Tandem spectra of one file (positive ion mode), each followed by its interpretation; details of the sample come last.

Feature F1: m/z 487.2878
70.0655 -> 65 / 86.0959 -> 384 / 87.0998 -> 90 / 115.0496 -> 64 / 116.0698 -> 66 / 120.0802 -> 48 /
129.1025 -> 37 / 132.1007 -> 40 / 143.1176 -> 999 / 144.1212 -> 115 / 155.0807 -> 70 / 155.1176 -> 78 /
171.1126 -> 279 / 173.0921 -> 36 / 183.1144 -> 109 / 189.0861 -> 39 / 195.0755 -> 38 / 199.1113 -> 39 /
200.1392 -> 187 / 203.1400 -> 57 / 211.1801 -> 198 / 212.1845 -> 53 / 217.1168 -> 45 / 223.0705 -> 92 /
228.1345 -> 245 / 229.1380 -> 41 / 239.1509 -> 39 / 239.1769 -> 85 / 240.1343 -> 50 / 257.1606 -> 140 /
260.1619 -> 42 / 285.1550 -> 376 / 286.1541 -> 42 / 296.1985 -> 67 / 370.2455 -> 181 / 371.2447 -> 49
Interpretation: Likely formula C21H38N6O7 ([M+H]+, ion C21H39N6O7+). Likely class: Polypeptides. Estimated probability 0.87. Retention 207 s.
Peak formulas, by exact mass: 285.1550 C12H21N4O4+ | 257.1606 C11H21N4O3+ | 240.1343 C11H18N3O3+ | 228.1345 C10H18N3O3+ | 223.0705 C10H11N2O4+ | 217.1168 C9H17N2O4+ | 211.1801 C12H23N2O+ | 200.1392 C9H18N3O2+ | 171.1126 C8H15N2O2+ | 155.1176 C8H15N2O+ | 155.0807 C7H11N2O2+ | 143.1176 C7H15N2O+ | 132.1007 C6H14NO2+ | 120.0802 C8H10N+ | 116.0698 C5H10NO2+ | 115.0496 C4H7N2O2+ | 86.0959 C5H12N+ | 70.0655 C4H8N+

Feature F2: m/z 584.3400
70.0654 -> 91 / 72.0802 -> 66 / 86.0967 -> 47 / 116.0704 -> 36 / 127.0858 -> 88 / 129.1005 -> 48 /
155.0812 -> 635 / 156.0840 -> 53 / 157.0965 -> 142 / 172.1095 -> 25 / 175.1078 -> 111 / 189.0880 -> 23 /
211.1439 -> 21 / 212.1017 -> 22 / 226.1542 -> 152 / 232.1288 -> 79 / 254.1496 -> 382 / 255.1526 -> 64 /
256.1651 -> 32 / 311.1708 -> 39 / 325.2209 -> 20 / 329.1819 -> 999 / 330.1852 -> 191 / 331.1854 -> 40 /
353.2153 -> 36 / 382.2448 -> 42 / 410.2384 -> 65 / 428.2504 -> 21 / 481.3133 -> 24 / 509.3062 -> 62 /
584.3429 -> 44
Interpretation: Likely formula C26H45N7O8 ([M+H]+, ion C26H46N7O8+). Likely class: Polypeptides. Estimated probability 0.89. Retention 210 s.
Peak formulas, by exact mass: 584.3429 precursor | 509.3062 C24H41N6O6+ (C2H5NO2 lost) | 410.2384 C19H32N5O5+ (C7H14N2O3 lost) | 329.1819 C14H25N4O5+ | 254.1496 C12H20N3O3+ | 226.1542 C11H20N3O2+ | 175.1078 C7H15N2O3+ | 157.0965 C7H13N2O2+ | 155.0812 C7H11N2O2+ | 127.0858 C6H11N2O+ | 86.0967 C5H12N+ | 72.0802 C4H10N+ | 70.0654 C4H8N+
Ranked candidates for C26H45N7O8 [M+H]+: CC(C)C(NC(=O)CNC(=O)C1CCCN1C(=O)C(NC(=O)C(NC(=O)CN)C(C)C)C(C)C)C(=O)NCC(=O)O (in silico) (0.15) | something else (0.85)

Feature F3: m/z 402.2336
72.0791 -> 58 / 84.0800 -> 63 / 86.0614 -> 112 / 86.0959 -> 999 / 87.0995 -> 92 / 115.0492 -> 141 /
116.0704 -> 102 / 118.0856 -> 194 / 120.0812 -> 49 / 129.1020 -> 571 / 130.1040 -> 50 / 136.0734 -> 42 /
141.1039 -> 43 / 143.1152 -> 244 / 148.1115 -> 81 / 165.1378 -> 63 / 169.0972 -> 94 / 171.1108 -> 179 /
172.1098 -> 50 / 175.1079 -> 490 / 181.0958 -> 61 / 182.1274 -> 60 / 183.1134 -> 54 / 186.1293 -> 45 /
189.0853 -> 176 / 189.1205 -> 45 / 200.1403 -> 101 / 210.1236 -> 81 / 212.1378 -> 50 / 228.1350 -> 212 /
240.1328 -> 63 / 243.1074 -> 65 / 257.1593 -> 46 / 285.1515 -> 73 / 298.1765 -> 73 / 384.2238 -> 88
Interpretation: Likely formula C17H31N5O6 ([M+H]+, ion C17H32N5O6+). A better scan would help confirm this. Estimated probability 0.82. Retention 203 s.
Peak formulas, by exact mass: 384.2238 C17H30N5O5+ (H2O lost) | 298.1765 C14H24N3O4+ (C3H8N2O2 lost) | 257.1593 C11H21N4O3+ (C6H11NO3 lost) | 243.1074 C9H15N4O4+ (C8H17NO2 lost) | 240.1328 C11H18N3O3+ (C6H14N2O3 lost) | 212.1378 C10H18N3O2+ (C7H14N2O4 lost) | 210.1236 C10H16N3O2+ (C7H16N2O4 lost) | 183.1134 C9H15N2O2+ | 182.1274 C9H16N3O+ | 181.0958 C9H13N2O2+ | 175.1079 C7H15N2O3+ | 169.0972 C8H13N2O2+ | 165.1378 C10H17N2+ | 148.1115 C10H14N+ | 129.1020 C6H13N2O+ | 120.0812 C8H10N+ | 118.0856 C5H12NO2+ | 116.0704 C5H10NO2+ | 115.0492 C4H7N2O2+ | 86.0959 C5H12N+ | 84.0800 C5H10N+
Ranked candidates for C17H31N5O6 [M+H]+: CC(C)CC(NC(=O)CNC(=O)CNC(=O)C(NC(=O)CN)C(C)C)C(=O)O (in silico) (0.15) | something else (0.85)

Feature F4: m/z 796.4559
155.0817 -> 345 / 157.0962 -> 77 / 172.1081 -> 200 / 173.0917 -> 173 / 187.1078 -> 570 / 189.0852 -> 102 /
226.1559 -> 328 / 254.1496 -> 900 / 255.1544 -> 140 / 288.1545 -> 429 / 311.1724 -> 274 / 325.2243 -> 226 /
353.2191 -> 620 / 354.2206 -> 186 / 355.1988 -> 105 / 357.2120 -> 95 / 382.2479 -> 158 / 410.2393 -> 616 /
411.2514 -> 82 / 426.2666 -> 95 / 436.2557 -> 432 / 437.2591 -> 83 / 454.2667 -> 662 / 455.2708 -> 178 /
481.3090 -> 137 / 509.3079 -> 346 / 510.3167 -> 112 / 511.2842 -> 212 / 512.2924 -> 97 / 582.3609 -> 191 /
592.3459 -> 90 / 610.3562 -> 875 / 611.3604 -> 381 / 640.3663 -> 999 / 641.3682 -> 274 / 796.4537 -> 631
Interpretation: Tentative composition C36H62N9O11+. Estimated probability 0.65. Retention 215 s.
Peak formulas, by exact mass: 796.4537 precursor | 382.2479 C23H32N3O2+ | 254.1496 C12H20N3O3+ | 187.1078 C8H15N2O3+ | 173.0917 C7H13N2O3+ | 172.1081 C7H14N3O2+ | 157.0962 C7H13N2O2+ | 155.0817 C7H11N2O2+

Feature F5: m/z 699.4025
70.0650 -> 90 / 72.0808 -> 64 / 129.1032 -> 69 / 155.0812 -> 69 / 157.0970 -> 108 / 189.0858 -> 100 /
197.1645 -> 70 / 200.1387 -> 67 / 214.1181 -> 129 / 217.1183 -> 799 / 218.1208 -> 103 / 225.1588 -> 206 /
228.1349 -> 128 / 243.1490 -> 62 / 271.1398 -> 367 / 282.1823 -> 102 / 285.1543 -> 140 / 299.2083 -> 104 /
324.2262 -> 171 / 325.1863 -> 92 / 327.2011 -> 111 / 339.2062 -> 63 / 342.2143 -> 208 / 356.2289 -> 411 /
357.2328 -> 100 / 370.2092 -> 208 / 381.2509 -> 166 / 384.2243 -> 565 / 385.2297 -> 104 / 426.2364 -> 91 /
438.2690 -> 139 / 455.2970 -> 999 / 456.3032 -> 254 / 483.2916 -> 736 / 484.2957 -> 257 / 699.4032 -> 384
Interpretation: By mass alone: 72.0808 C4H10N+, 70.0650 C4H8N+. No formula scored well. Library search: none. Retention 216 s.

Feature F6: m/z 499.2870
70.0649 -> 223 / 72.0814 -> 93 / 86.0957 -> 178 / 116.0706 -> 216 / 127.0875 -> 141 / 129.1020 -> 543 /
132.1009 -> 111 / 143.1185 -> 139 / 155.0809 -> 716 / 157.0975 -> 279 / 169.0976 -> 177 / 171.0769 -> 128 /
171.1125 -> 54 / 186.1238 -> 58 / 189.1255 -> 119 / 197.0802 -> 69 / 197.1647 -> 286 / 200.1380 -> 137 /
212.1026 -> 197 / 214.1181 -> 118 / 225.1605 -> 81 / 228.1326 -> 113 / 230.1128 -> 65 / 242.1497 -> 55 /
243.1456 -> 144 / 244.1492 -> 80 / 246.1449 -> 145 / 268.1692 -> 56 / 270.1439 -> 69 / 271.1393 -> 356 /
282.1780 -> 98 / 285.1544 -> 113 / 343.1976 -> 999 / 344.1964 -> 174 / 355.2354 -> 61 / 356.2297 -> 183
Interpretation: Likely formula C22H38N6O7 ([M+H]+, ion C22H39N6O7+). Likely class: Polypeptides. A better scan would help confirm this. Estimated probability 0.90. Retention 209 s.
Peak formulas, by exact mass: 344.1964 C19H26N3O3+ (C3H13N3O4 lost) | 343.1976 C15H27N4O5+ (C7H12N2O2 lost) | 285.1544 C12H21N4O4+ | 271.1393 C11H19N4O4+ | 270.1439 C12H20N3O4+ | 268.1692 C18H22NO+ | 246.1449 C10H20N3O4+ | 242.1497 C11H20N3O3+ | 230.1128 C9H16N3O4+ | 225.1605 C12H21N2O2+ | 214.1181 C9H16N3O3+ | 212.1026 C9H14N3O3+ | 200.1380 C9H18N3O2+ | 197.1647 C11H21N2O+ | 197.0802 C10H13O4+ | 189.1255 C11H15N3+• | 186.1238 C8H16N3O2+ | 171.1125 C8H15N2O2+ | 171.0769 C7H11N2O3+ | 169.0976 C8H13N2O2+ | 157.0975 C7H13N2O2+ | 155.0809 C7H11N2O2+ | 143.1185 C7H15N2O+ | 132.1009 C6H14NO2+ | 129.1020 C6H13N2O+ | 116.0706 C5H10NO2+ | 86.0957 C5H12N+ | 72.0814 C4H10N+ | 70.0649 C4H8N+

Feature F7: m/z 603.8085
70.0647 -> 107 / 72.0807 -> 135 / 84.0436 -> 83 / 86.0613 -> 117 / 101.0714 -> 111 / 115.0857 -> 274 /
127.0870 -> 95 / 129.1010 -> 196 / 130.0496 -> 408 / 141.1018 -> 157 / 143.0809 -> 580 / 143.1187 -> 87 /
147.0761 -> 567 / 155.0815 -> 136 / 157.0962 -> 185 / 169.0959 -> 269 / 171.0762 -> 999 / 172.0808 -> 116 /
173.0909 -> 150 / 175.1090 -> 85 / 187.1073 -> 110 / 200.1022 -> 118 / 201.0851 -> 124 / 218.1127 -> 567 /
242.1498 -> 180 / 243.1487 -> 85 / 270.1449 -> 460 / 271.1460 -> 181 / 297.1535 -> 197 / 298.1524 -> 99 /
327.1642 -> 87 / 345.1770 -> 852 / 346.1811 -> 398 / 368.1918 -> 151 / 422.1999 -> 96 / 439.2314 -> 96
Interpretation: By mass alone: 173.0909 C7H13N2O3+, 147.0761 C5H11N2O3+, 143.0809 C6H11N2O2+, 130.0496 C5H8NO3+, 127.0870 C6H11N2O+, 115.0857 C5H11N2O+, 101.0714 C4H9N2O+, 84.0436 C4H6NO+, 72.0807 C4H10N+, 70.0647 C4H8N+. No formula scored well. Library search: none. Retention 204 s.

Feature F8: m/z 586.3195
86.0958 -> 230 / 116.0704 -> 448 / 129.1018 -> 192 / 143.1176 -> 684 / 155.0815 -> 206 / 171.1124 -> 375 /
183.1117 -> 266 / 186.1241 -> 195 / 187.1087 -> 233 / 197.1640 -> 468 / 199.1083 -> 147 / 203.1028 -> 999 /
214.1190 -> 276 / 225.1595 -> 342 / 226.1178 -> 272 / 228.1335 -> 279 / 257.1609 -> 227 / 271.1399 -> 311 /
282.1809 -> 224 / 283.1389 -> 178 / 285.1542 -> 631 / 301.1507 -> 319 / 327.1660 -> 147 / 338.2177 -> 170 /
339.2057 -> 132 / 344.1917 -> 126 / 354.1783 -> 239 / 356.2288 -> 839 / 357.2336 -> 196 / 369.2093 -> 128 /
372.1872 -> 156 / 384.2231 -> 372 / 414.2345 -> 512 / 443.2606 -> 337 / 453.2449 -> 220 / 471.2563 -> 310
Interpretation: Likely formula C25H43N7O9 ([M+H]+, ion C25H44N7O9+). Estimated probability 0.76. Retention 203 s.
Peak formulas, by exact mass: 414.2345 C18H32N5O6+ (C7H12N2O3 lost) | 372.1872 C15H26N5O6+ | 301.1507 C12H21N4O5+ | 282.1809 C14H24N3O3+ | 271.1399 C11H19N4O4+ | 257.1609 C11H21N4O3+ | 228.1335 C10H18N3O3+ | 226.1178 C10H16N3O3+ | 225.1595 C12H21N2O2+ | 214.1190 C9H16N3O3+ | 199.1083 C9H15N2O3+ | 197.1640 C11H21N2O+ | 186.1241 C8H16N3O2+ | 183.1117 C9H15N2O2+ | 171.1124 C8H15N2O2+ | 155.0815 C7H11N2O2+ | 143.1176 C7H15N2O+ | 129.1018 C6H13N2O+ | 116.0704 C5H10NO2+ | 86.0958 C5H12N+

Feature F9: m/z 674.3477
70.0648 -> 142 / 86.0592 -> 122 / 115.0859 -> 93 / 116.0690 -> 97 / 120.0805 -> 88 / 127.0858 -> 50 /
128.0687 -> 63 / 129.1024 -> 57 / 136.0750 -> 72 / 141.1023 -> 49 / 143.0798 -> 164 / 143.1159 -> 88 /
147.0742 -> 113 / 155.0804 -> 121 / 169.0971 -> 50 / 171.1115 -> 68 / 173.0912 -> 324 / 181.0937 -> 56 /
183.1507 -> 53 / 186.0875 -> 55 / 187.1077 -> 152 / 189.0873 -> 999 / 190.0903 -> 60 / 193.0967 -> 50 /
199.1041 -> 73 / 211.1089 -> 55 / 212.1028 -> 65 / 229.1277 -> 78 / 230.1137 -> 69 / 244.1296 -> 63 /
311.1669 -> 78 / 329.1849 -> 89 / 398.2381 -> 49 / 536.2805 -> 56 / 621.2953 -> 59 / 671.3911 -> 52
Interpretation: By mass alone: 173.0912 C7H13N2O3+, 129.1024 C6H13N2O+, 120.0805 C8H10N+, 115.0859 C5H11N2O+, 86.0592 C4H8NO+, 70.0648 C4H8N+. No formula scored well. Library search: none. Retention 219 s.

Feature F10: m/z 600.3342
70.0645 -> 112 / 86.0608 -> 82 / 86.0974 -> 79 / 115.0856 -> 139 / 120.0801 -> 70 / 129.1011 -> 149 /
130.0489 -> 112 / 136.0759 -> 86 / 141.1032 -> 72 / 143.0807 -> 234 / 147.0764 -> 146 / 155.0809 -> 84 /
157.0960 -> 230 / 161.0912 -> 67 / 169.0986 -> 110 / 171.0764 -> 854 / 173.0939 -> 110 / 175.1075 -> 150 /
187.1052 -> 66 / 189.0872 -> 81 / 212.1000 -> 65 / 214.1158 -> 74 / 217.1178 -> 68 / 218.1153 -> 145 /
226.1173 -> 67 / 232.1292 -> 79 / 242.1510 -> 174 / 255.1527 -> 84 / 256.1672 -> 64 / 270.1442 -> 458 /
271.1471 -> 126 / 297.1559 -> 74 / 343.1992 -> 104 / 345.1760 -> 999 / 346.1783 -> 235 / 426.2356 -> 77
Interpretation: Tentative composition C26H46N7O9+. A better scan would help confirm this. Estimated probability 0.52. Retention 204 s.
Peak formulas, by exact mass: 345.1760 C14H25N4O6+ | 297.1559 C13H21N4O4+ | 226.1173 C10H16N3O3+ | 218.1153 C9H12N7+ | 217.1178 C9H17N2O4+ | 175.1075 C7H15N2O3+ | 173.0939 C10H11N3+• | 171.0764 C7H11N2O3+ | 161.0912 C6H13N2O3+ | 157.0960 C7H13N2O2+ | 155.0809 C7H11N2O2+ | 147.0764 C5H11N2O3+ | 143.0807 C6H11N2O2+ | 136.0759 C8H10NO+ | 130.0489 C5H8NO3+ | 129.1011 C6H13N2O+ | 120.0801 C8H10N+ | 115.0856 C5H11N2O+ | 86.0608 C4H8NO+ | 70.0645 C4H8N+

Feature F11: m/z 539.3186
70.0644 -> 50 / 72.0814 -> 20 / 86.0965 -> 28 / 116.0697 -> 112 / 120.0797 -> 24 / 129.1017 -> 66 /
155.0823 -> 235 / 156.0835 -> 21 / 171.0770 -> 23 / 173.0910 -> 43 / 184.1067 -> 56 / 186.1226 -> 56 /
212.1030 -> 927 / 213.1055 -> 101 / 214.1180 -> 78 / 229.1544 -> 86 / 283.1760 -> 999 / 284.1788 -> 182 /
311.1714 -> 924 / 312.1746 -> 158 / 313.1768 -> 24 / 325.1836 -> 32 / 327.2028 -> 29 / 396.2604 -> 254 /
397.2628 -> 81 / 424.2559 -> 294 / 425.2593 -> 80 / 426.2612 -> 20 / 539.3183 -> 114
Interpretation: Tentative composition C25H43N6O7+. Estimated probability 0.69. Retention 215 s.
Peak formulas, by exact mass: 539.3183 precursor | 396.2604 C19H34N5O4+ (C6H9NO3 lost) | 311.1714 C14H23N4O4+ | 229.1544 C11H21N2O3+ | 214.1180 C9H16N3O3+ | 212.1030 C9H14N3O3+ | 186.1226 C8H16N3O2+ | 184.1067 C8H14N3O2+ | 173.0910 C7H13N2O3+ | 129.1017 C6H13N2O+ | 116.0697 C5H10NO2+ | 70.0644 C4H8N+

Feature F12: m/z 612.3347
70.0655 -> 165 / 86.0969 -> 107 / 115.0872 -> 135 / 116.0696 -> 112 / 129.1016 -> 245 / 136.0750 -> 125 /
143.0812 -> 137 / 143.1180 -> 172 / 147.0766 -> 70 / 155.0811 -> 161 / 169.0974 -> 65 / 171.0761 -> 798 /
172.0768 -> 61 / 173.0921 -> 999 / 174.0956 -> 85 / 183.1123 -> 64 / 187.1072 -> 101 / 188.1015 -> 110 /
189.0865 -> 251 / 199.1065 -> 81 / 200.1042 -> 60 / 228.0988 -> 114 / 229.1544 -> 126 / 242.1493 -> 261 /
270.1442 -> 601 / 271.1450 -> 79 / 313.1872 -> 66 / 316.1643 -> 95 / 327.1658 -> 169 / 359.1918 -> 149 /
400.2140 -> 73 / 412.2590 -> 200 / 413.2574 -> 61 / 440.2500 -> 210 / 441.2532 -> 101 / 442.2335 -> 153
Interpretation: Tentative composition C27H46N7O9+. This ion alone may not settle the call. Estimated probability 0.81. Retention 212 s.
Peak formulas, by exact mass: 442.2335 C24H32N3O5+ (C3H14N4O4 lost) | 440.2500 C20H34N5O6+ (C7H12N2O3 lost) | 412.2590 C24H34N3O3+ | 400.2140 C12H30N7O8+ | 359.1918 C15H27N4O6+ | 316.1643 C17H22N3O3+ | 313.1872 C14H25N4O4+ | 242.1493 C11H20N3O3+ | 229.1544 C11H21N2O3+ | 228.0988 C10H10N7+ | 199.1065 C9H15N2O3+ | 189.0865 C7H13N2O4+ | 187.1072 C8H15N2O3+ | 183.1123 C9H15N2O2+ | 173.0921 C7H13N2O3+ | 171.0761 C7H11N2O3+ | 169.0974 C8H13N2O2+ | 155.0811 C7H11N2O2+ | 147.0766 C5H11N2O3+ | 143.1180 C7H15N2O+ | 143.0812 C6H11N2O2+ | 136.0750 C8H10NO+ | 129.1016 C6H13N2O+ | 116.0696 C5H10NO2+ | 115.0872 C5H11N2O+ | 86.0969 C5H12N+ | 70.0655 C4H8N+

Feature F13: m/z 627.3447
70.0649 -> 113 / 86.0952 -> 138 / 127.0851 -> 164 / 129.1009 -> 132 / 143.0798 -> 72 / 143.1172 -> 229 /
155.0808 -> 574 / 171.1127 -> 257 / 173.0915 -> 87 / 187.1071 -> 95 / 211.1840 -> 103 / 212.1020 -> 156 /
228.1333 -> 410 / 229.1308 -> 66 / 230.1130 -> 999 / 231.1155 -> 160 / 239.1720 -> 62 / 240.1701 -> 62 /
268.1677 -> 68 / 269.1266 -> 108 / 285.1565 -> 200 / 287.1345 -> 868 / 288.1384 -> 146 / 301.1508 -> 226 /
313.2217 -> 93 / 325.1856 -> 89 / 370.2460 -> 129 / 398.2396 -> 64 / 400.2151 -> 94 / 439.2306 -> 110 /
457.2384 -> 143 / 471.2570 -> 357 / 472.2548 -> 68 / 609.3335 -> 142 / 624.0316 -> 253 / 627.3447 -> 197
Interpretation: Losses from the precursor: H2O to 609.3335. By mass alone: 173.0915 C7H13N2O3+, 70.0649 C4H8N+. No formula scored well. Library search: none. Retention 208 s.

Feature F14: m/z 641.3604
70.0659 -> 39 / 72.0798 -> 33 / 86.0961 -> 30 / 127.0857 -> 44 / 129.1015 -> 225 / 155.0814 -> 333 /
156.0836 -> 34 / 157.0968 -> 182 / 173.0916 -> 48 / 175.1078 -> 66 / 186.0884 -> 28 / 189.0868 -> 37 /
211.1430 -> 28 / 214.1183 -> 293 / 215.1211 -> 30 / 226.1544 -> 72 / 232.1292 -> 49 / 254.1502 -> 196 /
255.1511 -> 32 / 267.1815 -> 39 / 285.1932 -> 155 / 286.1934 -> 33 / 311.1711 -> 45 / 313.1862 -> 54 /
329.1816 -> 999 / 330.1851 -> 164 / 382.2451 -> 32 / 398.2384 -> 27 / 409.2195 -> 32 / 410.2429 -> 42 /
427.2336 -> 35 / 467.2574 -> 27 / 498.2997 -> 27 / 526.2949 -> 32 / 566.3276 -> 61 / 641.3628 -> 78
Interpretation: Tentatively CC(C)C(NC(=O)CN)C(=O)NCC(=O)NC(C(=O)N1CCCC1C(=O)NCC(=O)NC(C(=O)NCC(=O)O)C(C)C)C(C)C or a related isomer (C28H48N8O9, [M+H]+). Likely class: Polypeptides. Estimated probability 0.59. Retention 211 s.
Peak formulas, by exact mass: 641.3628 precursor | 566.3276 C26H44N7O7+ (C2H5NO2 lost) | 254.1502 C12H20N3O3+ | 226.1544 C11H20N3O2+ | 214.1183 C9H16N3O3+ | 175.1078 C7H15N2O3+ | 173.0916 C7H13N2O3+ | 157.0968 C7H13N2O2+ | 155.0814 C7H11N2O2+ | 129.1015 C6H13N2O+ | 127.0857 C6H11N2O+
Ranked candidates for C28H48N8O9 [M+H]+: CC(C)C(NC(=O)CN)C(=O)NCC(=O)NC(C(=O)N1CCCC1C(=O)NCC(=O)NC(C(=O)NCC(=O)O)C(C)C)C(C)C (0.59) | something else (0.41)

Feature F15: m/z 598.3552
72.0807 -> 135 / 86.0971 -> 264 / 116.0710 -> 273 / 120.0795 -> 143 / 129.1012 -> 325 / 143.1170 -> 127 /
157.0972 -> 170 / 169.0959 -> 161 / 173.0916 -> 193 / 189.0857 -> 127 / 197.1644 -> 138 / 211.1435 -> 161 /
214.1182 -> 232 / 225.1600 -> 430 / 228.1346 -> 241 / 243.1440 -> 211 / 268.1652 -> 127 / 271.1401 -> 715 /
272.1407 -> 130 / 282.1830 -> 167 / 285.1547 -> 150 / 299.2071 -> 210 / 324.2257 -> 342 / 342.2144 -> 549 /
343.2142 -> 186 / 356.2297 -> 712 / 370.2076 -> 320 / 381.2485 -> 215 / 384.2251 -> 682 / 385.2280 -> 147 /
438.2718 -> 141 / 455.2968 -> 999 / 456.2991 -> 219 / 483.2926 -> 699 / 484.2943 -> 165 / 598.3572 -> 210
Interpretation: Likely formula C27H47N7O8 ([M+H]+, ion C27H48N7O8+). Likely class: Polypeptides. Estimated probability 0.80. Retention 220 s.
Peak formulas, by exact mass: 598.3572 precursor | 370.2076 C16H28N5O5+ | 343.2142 C24H27N2+ | 299.2071 C14H27N4O3+ | 271.1401 C11H19N4O4+ | 268.1652 C13H22N3O3+ | 243.1440 C10H19N4O3+ | 228.1346 C10H18N3O3+ | 225.1600 C12H21N2O2+ | 214.1182 C9H16N3O3+ | 211.1435 C11H19N2O2+ | 197.1644 C11H21N2O+ | 189.0857 C7H13N2O4+ | 173.0916 C7H13N2O3+ | 169.0959 C8H13N2O2+ | 157.0972 C7H13N2O2+ | 143.1170 C7H15N2O+ | 129.1012 C6H13N2O+ | 120.0795 C8H10N+ | 116.0710 C5H10NO2+ | 86.0971 C5H12N+ | 72.0807 C4H10N+

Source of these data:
Source: Acinonyx jubatus
Instrument: maXis
Sample: material: feces; treatment: diet change to new meat diet; method: C18 positive ESI maXis; health: healthy; time: DAY 2
Project: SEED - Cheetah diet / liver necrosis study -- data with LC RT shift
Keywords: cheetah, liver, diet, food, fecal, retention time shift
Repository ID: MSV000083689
